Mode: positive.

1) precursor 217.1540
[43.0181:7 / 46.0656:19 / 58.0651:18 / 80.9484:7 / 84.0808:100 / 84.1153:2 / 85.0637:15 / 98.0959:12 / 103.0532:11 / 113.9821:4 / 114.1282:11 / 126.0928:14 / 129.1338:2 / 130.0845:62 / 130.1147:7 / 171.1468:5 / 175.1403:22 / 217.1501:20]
[M+H]+ of C10H20N2O3; best candidate, uncertain: N2-acetyl,N6,N6-dimethyllysine, CC(=O)NC(CCCCN(C)C)C(=O)O. Class: Carboxylic acids and derivatives. Observed at 27.8 min.
Annotated peaks: 43.0181 C2H3O+; 46.0656 C2H8N+; 58.0651 C3H8N+; 84.0808 C5H10N+; 85.0637 C5H9O+; 98.0959 C6H12N+; 103.0532 C8H7+; 114.1282 C7H16N+
Ranked candidates for C10H20N2O3 [M+H]+: N2-acetyl,N6,N6-dimethyllysine, CC(=O)NC(CCCCN(C)C)C(=O)O: 0.66; none of these: 0.34

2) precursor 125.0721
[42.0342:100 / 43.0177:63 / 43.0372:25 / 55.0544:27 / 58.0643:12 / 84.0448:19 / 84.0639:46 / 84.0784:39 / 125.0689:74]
Small ions: 84.0448 C4H6NO+, 55.0544 C4H7+, 43.0177 C2H3O+, 42.0342 C2H4N+. Formula: undetermined. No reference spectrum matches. Observed at 27.8 min.

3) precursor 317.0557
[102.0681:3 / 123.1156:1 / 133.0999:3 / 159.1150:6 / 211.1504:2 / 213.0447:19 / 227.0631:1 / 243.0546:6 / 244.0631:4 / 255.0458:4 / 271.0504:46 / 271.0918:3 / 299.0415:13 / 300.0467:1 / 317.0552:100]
Precursor loses CH2O2 to 271.0504, C2H2O3 to 243.0546. Formula candidates: C13H14N2NaO4S+ (score 0.15, explains 66%). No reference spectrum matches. Observed at 27.9 min.

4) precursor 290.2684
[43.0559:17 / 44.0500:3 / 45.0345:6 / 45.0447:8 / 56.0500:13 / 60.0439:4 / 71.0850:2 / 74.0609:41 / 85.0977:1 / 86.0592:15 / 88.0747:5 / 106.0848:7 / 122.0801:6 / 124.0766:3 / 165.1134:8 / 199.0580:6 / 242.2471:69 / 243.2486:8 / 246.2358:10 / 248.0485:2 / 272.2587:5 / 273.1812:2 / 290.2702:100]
Likely formula C16H35NO3 ([M+H]+, ion C16H36NO3+). Class: Organonitrogen compounds. Observed at 28.0 min.
Annotated peaks: 45.0345 C2H5O+; 56.0500 C3H6N+; 60.0439 C2H6NO+; 74.0609 C3H8NO+; 86.0592 C4H8NO+; 88.0747 C4H10NO+; 122.0801 C4H12NO3+; 242.2471 C15H32NO+ loss of CH4O2; 272.2587 C16H34NO2+ loss of H2O; 290.2702 C16H36NO3+ precursor
Ranked candidates for C16H35NO3 [M+H]+: N,N-bis(2-hydroxyethyl)dodecan-1-amine oxide, CCCCCCCCCCCC[N+]([O-])(CCO)CCO: 0.38; none of these: 0.62

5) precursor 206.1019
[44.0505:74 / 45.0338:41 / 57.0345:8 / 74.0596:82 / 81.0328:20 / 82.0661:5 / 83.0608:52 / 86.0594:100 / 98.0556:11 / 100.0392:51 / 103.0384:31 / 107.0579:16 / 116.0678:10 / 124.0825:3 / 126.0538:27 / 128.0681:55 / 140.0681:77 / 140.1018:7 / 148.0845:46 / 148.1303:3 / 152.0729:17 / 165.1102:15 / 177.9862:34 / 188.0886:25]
Likely formula C8H15NO5 ([M+H]+, ion C8H16NO5+). Observed at 28.0 min.
Annotated peaks: 44.0505 C2H6N+; 45.0338 C2H5O+; 57.0345 C3H5O+; 74.0596 C3H8NO+; 81.0328 C5H5O+; 82.0661 C5H8N+; 86.0594 C4H8NO+; 100.0392 C4H6NO2+; 103.0384 C4H7O3+; 126.0538 C6H8NO2+ loss of C2H8O3
Ranked candidates for C8H15NO5 [M+H]+: 2-(Acetylamino)-2,6-Dideoxy-Alpha-Galactopyranose, CC(=O)NC1C(O)OC(C)C(O)C1O: 0.27; none of these: 0.73

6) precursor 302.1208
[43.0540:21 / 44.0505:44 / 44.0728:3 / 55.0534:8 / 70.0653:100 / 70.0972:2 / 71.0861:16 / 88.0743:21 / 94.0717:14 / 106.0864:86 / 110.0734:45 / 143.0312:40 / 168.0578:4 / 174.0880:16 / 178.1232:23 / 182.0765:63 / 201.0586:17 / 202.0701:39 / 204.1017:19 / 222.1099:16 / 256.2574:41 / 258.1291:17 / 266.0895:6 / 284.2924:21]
Likely formula C11H21NO7 ([M+Na]+, ion C11H21NNaO7+). This scan alone may not settle the call. Observed at 28.2 min.
Annotated peaks: 43.0540 C3H7+; 44.0505 C2H6N+; 55.0534 C4H7+; 70.0653 C4H8N+; 71.0861 C5H11+; 88.0743 C4H10NO+; 106.0864 C4H12NO2+; 143.0312 C4H8NaO4+; 222.1099 C10H17NNaO3+ loss of CH4O4; 258.1291 C10H21NNaO5+ loss of CO2
Ranked candidates for C11H21NO7 [M+Na]+: CC(C)C(NC(C=O)C(O)C(O)C(O)CO)C(=O)O: 0.12; N-(1-deoxy-fructopyranos-1-yl)-valine betaine, CC(C)C(NCC1(O)OCC(O)C(O)C1O)C(=O)O: 0.04; none of these: 0.84

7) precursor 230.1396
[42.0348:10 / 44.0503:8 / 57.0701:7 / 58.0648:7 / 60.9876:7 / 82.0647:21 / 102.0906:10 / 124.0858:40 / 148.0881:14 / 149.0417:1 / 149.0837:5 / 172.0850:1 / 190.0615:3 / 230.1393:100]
Best ion formula, uncertain: C12H16N5+. Observed at 28.3 min.
Annotated peaks: 42.0348 C2H4N+; 44.0503 C2H6N+; 57.0701 C4H9+; 58.0648 C3H8N+; 82.0647 C5H8N+; 124.0858 C6H10N3+; 148.0881 C8H10N3+ loss of C4H6N2; 230.1393 C12H16N5+ precursor

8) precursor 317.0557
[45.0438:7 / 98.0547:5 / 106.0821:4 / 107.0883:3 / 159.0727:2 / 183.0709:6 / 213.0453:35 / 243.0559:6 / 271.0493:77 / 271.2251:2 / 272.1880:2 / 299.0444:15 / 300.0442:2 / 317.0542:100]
Precursor loses H2O to 299.0444, CH2O2 to 271.0493. Formula candidates: C13H14N2NaO4S+ (score 0.11, explains 67%). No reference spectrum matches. Observed at 28.4 min.

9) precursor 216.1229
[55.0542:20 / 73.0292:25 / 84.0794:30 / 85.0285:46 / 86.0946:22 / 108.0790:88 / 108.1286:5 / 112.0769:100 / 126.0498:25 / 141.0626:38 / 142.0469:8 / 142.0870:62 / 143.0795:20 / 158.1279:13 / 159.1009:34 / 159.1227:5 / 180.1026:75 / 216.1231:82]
Likely formula C10H17NO4 ([M+H]+, ion C10H18NO4+). Observed at 28.5 min.
Annotated peaks: 55.0542 C4H7+; 73.0292 C3H5O2+; 84.0794 C5H10N+; 85.0285 C4H5O2+; 112.0769 C6H10NO+; 142.0870 C7H12NO2+ loss of C3H6O2; 159.1009 C8H15O3+ loss of C2H3NO; 180.1026 C10H14NO2+ loss of 2 H2O; 216.1231 C10H18NO4+ precursor

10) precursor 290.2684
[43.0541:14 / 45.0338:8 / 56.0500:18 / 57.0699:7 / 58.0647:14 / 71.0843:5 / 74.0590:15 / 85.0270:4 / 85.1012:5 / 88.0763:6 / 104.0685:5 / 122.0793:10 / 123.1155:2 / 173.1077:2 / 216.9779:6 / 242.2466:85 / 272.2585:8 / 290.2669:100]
Tentatively N,N-bis(2-hydroxyethyl)dodecan-1-amine oxide, CCCCCCCCCCCC[N+]([O-])(CCO)CCO or a related isomer (C16H35NO3, [M+H]+). Class: Organonitrogen compounds. Observed at 28.6 min.
Annotated peaks: 43.0541 C3H7+; 45.0338 C2H5O+; 56.0500 C3H6N+; 57.0699 C4H9+; 58.0647 C3H8N+; 71.0843 C5H11+; 74.0590 C3H8NO+; 85.1012 C6H13+; 88.0763 C4H10NO+; 242.2466 C15H32NO+ loss of CH4O2; 272.2585 C16H34NO2+ loss of H2O; 290.2669 C16H36NO3+ precursor
Ranked candidates for C16H35NO3 [M+H]+: N,N-bis(2-hydroxyethyl)dodecan-1-amine oxide, CCCCCCCCCCCC[N+]([O-])(CCO)CCO: 0.39; none of these: 0.61

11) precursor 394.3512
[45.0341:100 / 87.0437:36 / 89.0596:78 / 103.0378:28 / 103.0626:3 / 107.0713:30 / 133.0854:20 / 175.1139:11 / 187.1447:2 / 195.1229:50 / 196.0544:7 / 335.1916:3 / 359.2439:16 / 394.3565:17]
Best ion formula, uncertain: C21H48NO5+. The call may need more than this one scan. Observed at 28.7 min.
Annotated peaks: 45.0341 C2H5O+; 87.0437 C4H7O2+; 103.0378 C4H7O3+; 107.0713 C4H11O3+; 195.1229 C8H19O5+; 394.3565 C21H48NO5+ precursor

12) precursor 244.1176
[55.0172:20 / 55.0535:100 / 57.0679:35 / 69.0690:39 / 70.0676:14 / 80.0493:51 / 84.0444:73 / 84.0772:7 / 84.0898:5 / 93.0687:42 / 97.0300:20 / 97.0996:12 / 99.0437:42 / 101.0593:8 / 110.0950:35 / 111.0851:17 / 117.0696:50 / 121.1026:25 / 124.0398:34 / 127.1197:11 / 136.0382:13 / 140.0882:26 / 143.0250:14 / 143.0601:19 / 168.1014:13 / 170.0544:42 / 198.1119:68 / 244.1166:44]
Likely formula C11H17NO5 ([M+H]+, ion C11H18NO5+). Observed at 28.7 min.
Annotated peaks: 55.0172 C3H3O+; 55.0535 C4H7+; 69.0690 C5H9+; 80.0493 C5H6N+; 84.0444 C4H6NO+; 93.0687 C7H9+; 99.0437 C5H7O2+; 101.0593 C5H9O2+; 117.0696 C9H9+; 124.0398 C6H6NO2+; 168.1014 C9H14NO2+ loss of C2H4O3; 198.1119 C10H16NO3+ loss of CH2O2; 244.1166 C11H18NO5+ precursor

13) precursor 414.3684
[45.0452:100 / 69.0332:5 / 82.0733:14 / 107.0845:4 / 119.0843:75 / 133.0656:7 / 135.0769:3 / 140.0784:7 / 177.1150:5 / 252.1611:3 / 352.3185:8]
Formula candidates: C23H48N3O3+ (score 0.66, explains 74%). If right, neutral C23H47N3O3, [M+H]+. Assuming C23H48N3O3+: peaks explained: 352.3185 C22H42NO2+, 133.0656 C9H9O+, 119.0843 C9H11+, 69.0332 C4H5O+. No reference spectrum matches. Observed at 28.8 min.

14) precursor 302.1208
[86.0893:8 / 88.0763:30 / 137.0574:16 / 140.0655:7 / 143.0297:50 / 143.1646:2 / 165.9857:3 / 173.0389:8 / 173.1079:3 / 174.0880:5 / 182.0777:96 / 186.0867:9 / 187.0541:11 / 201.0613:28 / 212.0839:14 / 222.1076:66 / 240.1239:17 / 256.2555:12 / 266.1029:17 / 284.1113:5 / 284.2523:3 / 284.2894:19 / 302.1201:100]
Likely formula C11H21NO7 ([M+Na]+, ion C11H21NNaO7+). Observed at 28.8 min.

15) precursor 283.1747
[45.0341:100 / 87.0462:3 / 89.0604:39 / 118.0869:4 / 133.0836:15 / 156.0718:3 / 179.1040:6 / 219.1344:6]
[M+H]+ of C12H26O7; best candidate, uncertain: Hexaethylene glycol, OCCOCCOCCOCCOCCOCCO. Class: Organooxygen compounds. Observed at 28.9 min.
Annotated peaks: 45.0341 C2H5O+; 89.0604 C4H9O2+
Ranked candidates for C12H26O7 [M+H]+: Hexaethylene glycol, OCCOCCOCCOCCOCCOCCO: 0.68; none of these: 0.32

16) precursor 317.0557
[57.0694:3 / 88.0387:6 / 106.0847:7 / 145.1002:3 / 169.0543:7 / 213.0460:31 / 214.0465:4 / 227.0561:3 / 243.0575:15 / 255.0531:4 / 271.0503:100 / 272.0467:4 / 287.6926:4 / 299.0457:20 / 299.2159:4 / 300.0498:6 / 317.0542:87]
Precursor loses H2O to 299.0457, CH2O2 to 271.0503. Small ions: 88.0387 C3H6NO2+. Formula candidates: C10H13N4O6S+ (score 0.17, explains 85%). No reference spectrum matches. Observed at 29.0 min.

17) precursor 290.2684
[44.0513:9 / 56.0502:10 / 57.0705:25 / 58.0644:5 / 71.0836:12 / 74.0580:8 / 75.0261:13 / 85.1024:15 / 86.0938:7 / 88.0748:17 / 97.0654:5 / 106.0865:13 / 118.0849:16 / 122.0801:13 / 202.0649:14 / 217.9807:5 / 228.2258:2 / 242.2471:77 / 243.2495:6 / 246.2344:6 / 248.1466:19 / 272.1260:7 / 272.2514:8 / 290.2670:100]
Best ion formula, uncertain: C16H36NO3+. Observed at 29.2 min.
Annotated peaks: 56.0502 C3H6N+; 57.0705 C4H9+; 58.0644 C3H8N+; 85.1024 C6H13+; 88.0748 C4H10NO+; 97.0654 C6H9O+; 106.0865 C4H12NO2+; 118.0849 C5H12NO2+; 122.0801 C4H12NO3+; 242.2471 C15H32NO+ loss of CH4O2; 290.2670 C16H36NO3+ precursor

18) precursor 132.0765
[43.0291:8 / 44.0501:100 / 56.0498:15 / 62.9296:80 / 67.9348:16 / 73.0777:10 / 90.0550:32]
Tentatively Creatine, CN(CC(=O)O)C(=N)N or a related isomer (C4H9N3O2, [M+H]+). Class: Carboxylic acids and derivatives. Observed at 29.2 min.
Annotated peaks: 44.0501 C2H6N+ loss of C2H4N2O2; 56.0498 C3H6N+ loss of CH4N2O2; 90.0550 C3H8NO2+ loss of CH2N2
Ranked candidates for C4H9N3O2 [M+H]+: Creatine, CN(CC(=O)O)C(=N)N: 0.44; 2-carbamimidamidopropanoic acid, CC(NC(=N)N)C(=O)O: 0.04; none of these: 0.52

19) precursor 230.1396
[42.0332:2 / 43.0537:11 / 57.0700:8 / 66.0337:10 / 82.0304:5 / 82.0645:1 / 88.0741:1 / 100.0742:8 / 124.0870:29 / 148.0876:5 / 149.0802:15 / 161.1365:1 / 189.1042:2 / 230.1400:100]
Best ion formula, uncertain: C12H16N5+. Observed at 29.4 min.
Annotated peaks: 42.0332 C2H4N+; 43.0537 C3H7+; 57.0700 C4H9+; 66.0337 C4H4N+; 124.0870 C6H10N3+; 148.0876 C8H10N3+ loss of C4H6N2; 230.1400 C12H16N5+ precursor

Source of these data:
Sample origin: Homo sapiens
Acquired on: 6545 Q-TOF LC/MS
Study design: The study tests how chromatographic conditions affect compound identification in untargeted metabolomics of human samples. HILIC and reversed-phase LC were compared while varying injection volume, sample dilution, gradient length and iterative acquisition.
Sample: dose: 10 uL injection
Title: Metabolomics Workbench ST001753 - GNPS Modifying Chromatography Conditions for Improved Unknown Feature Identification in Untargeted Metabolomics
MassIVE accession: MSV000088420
